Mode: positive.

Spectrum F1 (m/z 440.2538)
86.097|0.315 C5H12N+;
120.081|1.000 C8H10N+;
180.102|0.407 C10H14NO2+;
233.165|0.484 C14H21N2O+;
261.160|0.121 C15H21N2O2+;
293.187|0.031
Annotation?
Tentatively COC(=O)C(Cc1ccccc1)NC(=O)C(CC(C)C)NC(=O)C(N)Cc1ccccc1 or a related isomer (C25H33N3O4, [M+H]+). Estimated probability 0.52. Eluted at 6.5 min.
Chance of each structure for C25H33N3O4 [M+H]+: COC(=O)C(Cc1ccccc1)NC(=O)C(CC(C)C)NC(=O)C(N)Cc1ccccc1 (0.24); COC(=O)C(Cc1ccccc1)NC(=O)C(Cc1ccccc1)NC(=O)C(N)CC(C)C (in silico) (0.06); other (0.70)

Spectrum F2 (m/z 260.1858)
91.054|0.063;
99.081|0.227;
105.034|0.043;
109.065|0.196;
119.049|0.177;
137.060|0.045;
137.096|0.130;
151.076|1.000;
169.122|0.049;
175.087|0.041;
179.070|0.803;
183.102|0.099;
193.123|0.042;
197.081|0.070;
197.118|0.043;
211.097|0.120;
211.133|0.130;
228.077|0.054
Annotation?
Ion formula probably C13H26NO4+. Some main peaks are unassigned, so the spectrum may be mixed. Eluted at 6.6 min.

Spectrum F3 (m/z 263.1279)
109.029|1.000 C6H5O2+;
109.065|0.082 C7H9O+;
110.068|0.066;
123.080|0.125;
131.086|0.062 C10H11+;
135.081|0.058 C9H11O+;
155.071|0.181 C8H11O3+;
156.074|0.302;
161.096|0.069 C11H13O+;
177.091|0.065 C11H13O2+;
203.107|0.071 C13H15O2+;
205.084|0.097;
205.122|0.106 C13H17O2+;
214.116|0.157;
217.122|0.078 C14H17O2+;
245.117|0.074 C15H17O3+;
245.154|0.081;
263.127|0.905 C15H19O4+ (precursor)
What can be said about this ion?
Ion C15H19O4+, likely [M+H]+ of C15H18O4; structure open. Estimated probability 0.83. Eluted at 6.6 min.

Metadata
Organism or sample type: Pseudo-nitzschia cuspidata
Acquired on: Q Exactive
This injection: treatment: jasmonic acid; method: Q Exactive
Dataset: 220420 PcuspJA EnvMetabOrbi
Keywords: Ocean
Repository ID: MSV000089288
